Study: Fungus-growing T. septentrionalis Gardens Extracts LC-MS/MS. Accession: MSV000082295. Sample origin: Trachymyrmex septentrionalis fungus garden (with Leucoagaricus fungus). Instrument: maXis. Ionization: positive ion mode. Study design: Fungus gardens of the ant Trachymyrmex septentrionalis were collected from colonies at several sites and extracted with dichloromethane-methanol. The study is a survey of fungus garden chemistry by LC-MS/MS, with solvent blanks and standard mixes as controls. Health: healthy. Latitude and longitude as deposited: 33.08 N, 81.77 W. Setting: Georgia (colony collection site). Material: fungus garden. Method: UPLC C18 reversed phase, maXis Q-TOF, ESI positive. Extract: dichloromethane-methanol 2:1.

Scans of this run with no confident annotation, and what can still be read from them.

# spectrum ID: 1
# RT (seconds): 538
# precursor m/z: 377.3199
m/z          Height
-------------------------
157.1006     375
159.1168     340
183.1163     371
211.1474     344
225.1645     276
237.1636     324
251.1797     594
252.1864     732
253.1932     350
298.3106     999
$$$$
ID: Ion C28H41+, likely [M+H-2H2O]+ of C28H44O2; structure open. This scan alone may not settle the call.
Chance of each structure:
- 39% 1alpha-hydroxyvitamin D2, C=C1C(=CC=C2CCCC3(C)C2CCC3C(C)C=CC(C)C(C)C)CC(O)CC1O as [M+H-2H2O]+
- 7% CC1=C(C=CC2=CCCC3(C)C2CCC3C(C)C=CC(C)C(C)C)CC(O)CC1O as [M+H-2H2O]+
- 4% C=C1C(O)CC(=CC=C2CCCC3(C)C2CCC3C(C)C(=C)CCC(C)C)CC1O as [M+H-2H2O]+
- 3% CC(C)C(C)C=CC(C)C1CCC2C3=CC=C4C=CCCC4(C)C3=CCC21C as [M+H]+
- 47% something else

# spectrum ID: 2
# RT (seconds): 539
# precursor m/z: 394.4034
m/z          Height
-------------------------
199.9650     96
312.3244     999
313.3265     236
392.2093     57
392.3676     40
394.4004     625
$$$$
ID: Candidate ion formulas, none certain: C26H52NO+ (score 0.32, explains 29%). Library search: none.

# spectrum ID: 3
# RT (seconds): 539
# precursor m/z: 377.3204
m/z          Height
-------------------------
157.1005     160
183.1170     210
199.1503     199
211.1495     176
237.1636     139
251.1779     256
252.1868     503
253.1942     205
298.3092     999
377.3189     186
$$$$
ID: Ion C28H41+, likely [M+H-2H2O]+ of C28H44O2; structure open. This scan alone may not settle the call.
Chance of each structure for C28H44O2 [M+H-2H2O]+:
- 39% 1alpha-hydroxyvitamin D2, C=C1C(=CC=C2CCCC3(C)C2CCC3C(C)C=CC(C)C(C)C)CC(O)CC1O
- 3% CC1=C(C=CC2=CCCC3(C)C2CCC3C(C)C=CC(C)C(C)C)CC(O)CC1O
- 58% something else
